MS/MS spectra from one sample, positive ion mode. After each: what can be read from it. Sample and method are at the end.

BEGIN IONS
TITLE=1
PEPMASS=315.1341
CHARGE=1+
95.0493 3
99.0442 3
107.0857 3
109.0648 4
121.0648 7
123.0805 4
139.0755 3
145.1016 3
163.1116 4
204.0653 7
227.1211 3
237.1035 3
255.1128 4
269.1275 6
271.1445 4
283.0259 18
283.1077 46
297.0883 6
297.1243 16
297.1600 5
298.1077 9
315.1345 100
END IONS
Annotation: C17H19N2O4+; most likely C17H18N2O4 as [M+H]+. No structure assigned. Estimated probability 0.85. RT 4.5 min.
Possible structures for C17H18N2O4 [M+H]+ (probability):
  DMCM, CCc1c(C(=O)OC)ncc2[nH]c3cc(OC)c(OC)cc3c12, p=0.44
  C=CC1=C(C)C(=O)NC1=Cc1[nH]c(C=O)c(CCC(=O)O)c1C, p=0.04
  other, p=0.52
Peaks:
  95.0493 C6H7O+
  99.0442 C5H7O2+
  107.0857 C8H11+
  109.0648 C7H9O+
  121.0648 C8H9O+
  123.0805 C8H11O+
  139.0755 C8H11O2+
  145.1016 C11H13+
  163.1116 C11H15O+
  204.0653 C11H10NO3+
  255.1128 C15H15N2O2+ (C2H4O2 lost)
  269.1275 C16H17N2O2+ (CH2O2 lost)
  271.1445 C16H19N2O2+ (CO2 lost)
  283.1077 C16H15N2O3+ (CH4O lost)
  297.1243 C17H17N2O3+ (H2O lost)
  298.1077 C17H16NO4+ (NH3 lost)
  315.1345 C17H19N2O4+ precursor

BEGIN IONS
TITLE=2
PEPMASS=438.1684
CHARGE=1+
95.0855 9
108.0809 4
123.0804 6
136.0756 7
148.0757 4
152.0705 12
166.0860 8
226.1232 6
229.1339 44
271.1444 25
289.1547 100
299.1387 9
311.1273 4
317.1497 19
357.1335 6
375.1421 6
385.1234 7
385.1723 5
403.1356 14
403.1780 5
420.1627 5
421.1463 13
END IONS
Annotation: By mass alone: 152.0705 C8H10NO2+, 136.0756 C8H10NO+, 123.0804 C8H11O+, 95.0855 C7H11+. No confident formula. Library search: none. RT 4.5 min.

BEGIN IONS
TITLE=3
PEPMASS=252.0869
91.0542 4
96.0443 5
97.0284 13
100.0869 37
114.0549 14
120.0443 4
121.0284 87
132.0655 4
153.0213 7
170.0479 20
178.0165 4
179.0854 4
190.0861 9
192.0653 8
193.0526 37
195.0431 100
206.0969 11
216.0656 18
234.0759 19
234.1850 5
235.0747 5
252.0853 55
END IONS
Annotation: C12H14NO5+; most likely C12H13NO5 as [M+H]+. No structure assigned. RT 4.5 min.

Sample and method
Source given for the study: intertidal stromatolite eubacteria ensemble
Instrument: Q Exactive
Site: S8
Method: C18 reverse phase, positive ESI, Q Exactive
Extract: methanol (100%)
Material: pool water (dissolved organic matter)
Setting: stromatolite barrage pool
Project: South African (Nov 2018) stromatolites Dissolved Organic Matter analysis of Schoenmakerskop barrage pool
